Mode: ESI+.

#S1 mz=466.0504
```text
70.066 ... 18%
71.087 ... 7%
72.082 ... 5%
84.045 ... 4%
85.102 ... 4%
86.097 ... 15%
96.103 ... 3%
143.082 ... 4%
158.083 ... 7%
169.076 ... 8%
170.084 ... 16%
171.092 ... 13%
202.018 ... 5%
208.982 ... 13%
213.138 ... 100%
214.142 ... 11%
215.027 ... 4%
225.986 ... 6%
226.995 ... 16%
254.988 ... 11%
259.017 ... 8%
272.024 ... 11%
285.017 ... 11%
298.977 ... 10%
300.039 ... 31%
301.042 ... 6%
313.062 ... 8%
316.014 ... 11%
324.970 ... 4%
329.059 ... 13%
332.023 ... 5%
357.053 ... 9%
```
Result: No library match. No formula scored well. Fragments with one fitting formula: 171.092 C11H11N2+, 86.097 C5H12N+. Commonly read as 86.097 (leucine or isoleucine immonium), though other structures fit. tR 7.8 min. Energy setting: 30.

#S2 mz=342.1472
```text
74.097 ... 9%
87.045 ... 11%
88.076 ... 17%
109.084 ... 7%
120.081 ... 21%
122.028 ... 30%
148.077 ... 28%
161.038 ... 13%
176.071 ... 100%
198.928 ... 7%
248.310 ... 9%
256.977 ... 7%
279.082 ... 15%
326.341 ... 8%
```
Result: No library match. Tentative formulas, best first: C15H24N3O4S+ (54% of fragment height). Fragments with one fitting formula: 120.081 C8H10N+, 88.076 C4H10NO+, 74.097 C4H12N+. Commonly read as 120.081 (phenylalanine immonium), though other structures fit. tR 8.0 min. Energy setting: 30.

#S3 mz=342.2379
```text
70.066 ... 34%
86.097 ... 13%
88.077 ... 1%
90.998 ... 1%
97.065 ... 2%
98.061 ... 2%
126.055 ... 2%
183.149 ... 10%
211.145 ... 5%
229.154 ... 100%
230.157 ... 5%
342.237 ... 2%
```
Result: Ion formula C17H32N3O4+; adduct and structure open. tR 8.2 min. Energy setting: 30.

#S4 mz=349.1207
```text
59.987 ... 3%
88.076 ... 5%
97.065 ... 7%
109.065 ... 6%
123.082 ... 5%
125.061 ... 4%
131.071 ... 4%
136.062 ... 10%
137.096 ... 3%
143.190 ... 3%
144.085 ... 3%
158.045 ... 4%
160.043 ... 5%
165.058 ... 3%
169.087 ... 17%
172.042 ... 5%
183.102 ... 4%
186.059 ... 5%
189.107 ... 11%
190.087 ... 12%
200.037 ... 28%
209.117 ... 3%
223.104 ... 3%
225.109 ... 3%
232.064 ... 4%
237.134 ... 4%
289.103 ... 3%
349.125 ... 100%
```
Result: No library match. No formula scored well. Fragments with one fitting formula: 158.045 C6H8NO4+, 137.096 C9H13O+, 136.062 C5H6N5+, 131.071 C6H11O3+, 97.065 C6H9O+, 88.076 C4H10NO+. Commonly read as 136.062 (protonated adenine), though other structures fit. tR 8.3 min. Energy setting: 30.

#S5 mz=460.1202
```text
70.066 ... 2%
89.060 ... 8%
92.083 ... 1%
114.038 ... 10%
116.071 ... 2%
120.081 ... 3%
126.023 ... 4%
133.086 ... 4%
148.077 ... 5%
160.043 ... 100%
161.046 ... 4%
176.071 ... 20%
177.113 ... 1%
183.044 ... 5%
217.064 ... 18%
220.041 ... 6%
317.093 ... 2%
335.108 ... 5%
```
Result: C18H26N3O7S2+; most likely C18H25N3O7S2 as [M+H]+. No structure assigned. (p = 0.80). tR 8.4 min. Energy setting: 30.
Fragment ions: m/z 89.060 C4H9O2+; m/z 114.038 C5H8NS+; m/z 148.077 C9H10NO+; m/z 160.043 C6H10NO2S+; m/z 176.071 C10H10NO2+
Possible structures for C18H25N3O7S2 [M+H]+ (probability): 0.20 CC1(C)SC(C(NC(=O)Cc2ccccc2)C(=O)NCCS(=O)(=O)O)NC1C(=O)O (in silico); 0.80 not listed

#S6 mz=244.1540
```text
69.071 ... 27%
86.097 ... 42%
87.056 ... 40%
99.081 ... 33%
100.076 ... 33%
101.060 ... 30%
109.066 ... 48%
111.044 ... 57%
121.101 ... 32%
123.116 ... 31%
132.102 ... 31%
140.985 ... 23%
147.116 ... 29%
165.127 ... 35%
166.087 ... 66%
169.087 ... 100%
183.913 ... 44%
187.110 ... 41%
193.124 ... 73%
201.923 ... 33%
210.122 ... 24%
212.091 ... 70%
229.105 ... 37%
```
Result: Ion formula probably C12H22NO4+. (p = 0.77). tR 8.6 min. Energy setting: 30.
Fragment ions: m/z 69.071 C5H9+; m/z 86.097 C5H12N+; m/z 99.081 C6H11O+; m/z 100.076 C5H10NO+; m/z 101.060 C5H9O2+; m/z 109.066 C7H9O+; m/z 111.044 C6H7O2+; m/z 121.101 C9H13+; m/z 123.116 C9H15+; m/z 132.102 C6H14NO2+; m/z 166.087 C9H12NO2+; m/z 169.087 C9H13O3+

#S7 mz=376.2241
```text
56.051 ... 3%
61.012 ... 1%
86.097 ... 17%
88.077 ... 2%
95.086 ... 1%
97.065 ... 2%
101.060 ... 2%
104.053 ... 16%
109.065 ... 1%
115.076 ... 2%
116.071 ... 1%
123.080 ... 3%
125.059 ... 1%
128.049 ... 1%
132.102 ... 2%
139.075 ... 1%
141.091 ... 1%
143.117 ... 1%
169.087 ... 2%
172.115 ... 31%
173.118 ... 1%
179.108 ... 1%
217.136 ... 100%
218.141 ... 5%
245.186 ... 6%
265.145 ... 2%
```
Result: C17H34N3O4S+; most likely C17H33N3O4S as [M+H]+. No structure assigned. tR 9.0 min. Energy setting: 30.

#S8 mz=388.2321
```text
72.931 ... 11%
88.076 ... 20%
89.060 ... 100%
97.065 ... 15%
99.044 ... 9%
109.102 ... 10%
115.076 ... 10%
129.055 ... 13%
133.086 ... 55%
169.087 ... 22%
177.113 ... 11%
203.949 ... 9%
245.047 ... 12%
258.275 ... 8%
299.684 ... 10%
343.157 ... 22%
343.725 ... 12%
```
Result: Ion formula probably C19H34NO7+. (p = 0.82). tR 9.2 min. Energy setting: 30.
Fragment ions: m/z 88.076 C4H10NO+; m/z 89.060 C4H9O2+; m/z 97.065 C6H9O+; m/z 99.044 C5H7O2+; m/z 109.102 C8H13+; m/z 115.076 C6H11O2+; m/z 129.055 C6H9O3+; m/z 133.086 C6H13O3+; m/z 169.087 C9H13O3+; m/z 177.113 C8H17O4+

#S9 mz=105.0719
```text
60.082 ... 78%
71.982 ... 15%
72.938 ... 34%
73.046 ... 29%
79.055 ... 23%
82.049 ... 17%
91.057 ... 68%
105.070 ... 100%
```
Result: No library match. No formula scored well. Neutral losses: CH4O to 73.046. Fragments with one fitting formula: 79.055 C6H7+. tR 9.3 min. Energy setting: 30.

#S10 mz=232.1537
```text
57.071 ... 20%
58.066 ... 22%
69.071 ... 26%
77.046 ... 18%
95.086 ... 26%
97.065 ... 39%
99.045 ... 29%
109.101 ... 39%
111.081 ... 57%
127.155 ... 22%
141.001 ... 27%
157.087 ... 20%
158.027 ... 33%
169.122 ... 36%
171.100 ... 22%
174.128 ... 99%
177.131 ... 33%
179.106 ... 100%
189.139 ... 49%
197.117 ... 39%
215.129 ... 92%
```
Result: Ion formula C11H22NO4+; adduct and structure open. A better scan would help confirm this. (p = 0.95). tR 9.3 min. Energy setting: 30.
Fragment ions: m/z 57.071 C4H9+; m/z 69.071 C5H9+; m/z 95.086 C7H11+; m/z 97.065 C6H9O+; m/z 99.045 C5H7O2+; m/z 109.101 C8H13+; m/z 111.081 C7H11O+; m/z 157.087 C8H13O3+; m/z 169.122 C10H17O2+; m/z 197.117 C11H17O3+; m/z 215.129 C11H19O4+

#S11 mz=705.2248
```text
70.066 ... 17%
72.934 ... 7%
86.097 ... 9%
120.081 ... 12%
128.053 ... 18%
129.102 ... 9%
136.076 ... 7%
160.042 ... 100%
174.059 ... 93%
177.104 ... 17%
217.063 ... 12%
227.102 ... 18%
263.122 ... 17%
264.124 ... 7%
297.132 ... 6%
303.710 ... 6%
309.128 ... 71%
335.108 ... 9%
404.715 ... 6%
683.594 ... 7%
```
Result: C32H41N4O10S2+; most likely C16H20N2O5S as [2M+H]+. No structure assigned. This ion alone may not settle the call. (p = 0.75). tR 9.6 min. Energy setting: 30.
Fragment ions: m/z 70.066 C4H8N+; m/z 86.097 C5H12N+; m/z 120.081 C8H10N+; m/z 128.053 C6H10NS+; m/z 129.102 C6H13N2O+; m/z 136.076 C8H10NO+; m/z 160.042 C6H10NO2S+; m/z 174.059 C7H12NO2S+; m/z 263.122 C14H19N2OS+; m/z 297.132 C19H21OS+; m/z 335.108 C24H15O2+

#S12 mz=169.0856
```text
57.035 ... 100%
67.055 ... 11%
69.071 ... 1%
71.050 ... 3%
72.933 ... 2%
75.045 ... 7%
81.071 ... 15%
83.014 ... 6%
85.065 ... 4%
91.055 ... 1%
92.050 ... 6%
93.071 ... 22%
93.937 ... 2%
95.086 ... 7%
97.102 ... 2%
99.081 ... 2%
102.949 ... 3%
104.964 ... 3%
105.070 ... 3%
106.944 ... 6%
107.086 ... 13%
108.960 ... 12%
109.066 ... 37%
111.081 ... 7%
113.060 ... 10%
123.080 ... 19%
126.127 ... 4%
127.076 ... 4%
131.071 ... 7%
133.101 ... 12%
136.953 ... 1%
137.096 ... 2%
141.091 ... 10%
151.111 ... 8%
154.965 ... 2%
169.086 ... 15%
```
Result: C9H13O3+; most likely C9H12O3 as [M+H]+. No structure assigned. (p = 0.76). tR 9.8 min. Energy setting: 30.
Fragment ions: m/z 57.035 C3H5O+; m/z 67.055 C5H7+; m/z 75.045 C3H7O2+; m/z 81.071 C6H9+; m/z 83.014 C4H3O2+; m/z 93.071 C7H9+; m/z 95.086 C7H11+; m/z 107.086 C8H11+; m/z 109.066 C7H9O+; m/z 111.081 C7H11O+; m/z 113.060 C6H9O2+; m/z 123.080 C8H11O+; m/z 131.071 C6H11O3+; m/z 141.091 C8H13O2+; m/z 169.086 C9H13O3+ (precursor)
Possible structures for C9H12O3 [M+H]+ (probability): 0.26 prop-2-ynyl 2-methyl-3-oxopentanoate, C#CCOC(=O)C(C)C(=O)CC; 0.74 not listed

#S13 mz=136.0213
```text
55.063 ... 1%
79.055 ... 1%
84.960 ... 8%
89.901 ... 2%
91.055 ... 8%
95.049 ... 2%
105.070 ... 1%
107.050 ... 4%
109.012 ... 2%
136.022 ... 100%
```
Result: Ion formula probably C7H6NS+. tR 10.0 min. Energy setting: 30.

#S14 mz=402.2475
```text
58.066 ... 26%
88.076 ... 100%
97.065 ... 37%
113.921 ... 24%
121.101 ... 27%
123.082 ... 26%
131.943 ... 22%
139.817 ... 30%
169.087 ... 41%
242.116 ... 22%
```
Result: Ion formula probably C20H36NO7+. (p = 0.58). tR 10.1 min. Energy setting: 30.
Fragment ions: m/z 58.066 C3H8N+; m/z 88.076 C4H10NO+; m/z 97.065 C6H9O+; m/z 121.101 C9H13+; m/z 123.082 C8H11O+; m/z 169.087 C9H13O3+; m/z 242.116 C12H18O5+•

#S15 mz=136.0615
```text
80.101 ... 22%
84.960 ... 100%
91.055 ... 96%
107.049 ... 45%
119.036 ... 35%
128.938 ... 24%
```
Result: Ion formula probably C5H6N5+. tR 10.9 min. Energy setting: 30.

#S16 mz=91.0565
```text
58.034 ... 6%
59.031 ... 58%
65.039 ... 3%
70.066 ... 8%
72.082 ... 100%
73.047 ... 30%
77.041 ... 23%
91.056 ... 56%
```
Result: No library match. No formula scored well. Neutral losses: H2O to 73.047, CH4O to 59.031. tR 10.9 min. Energy setting: 30.

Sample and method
Source: Homo sapiens
Instrument: Agilent 6545 QTOF
Extract: 80% methanol
Material: breast cancer cells
Genotype: KDM2B knockdown (shKDM2B)
Strain: MDA-MB-231
Sample: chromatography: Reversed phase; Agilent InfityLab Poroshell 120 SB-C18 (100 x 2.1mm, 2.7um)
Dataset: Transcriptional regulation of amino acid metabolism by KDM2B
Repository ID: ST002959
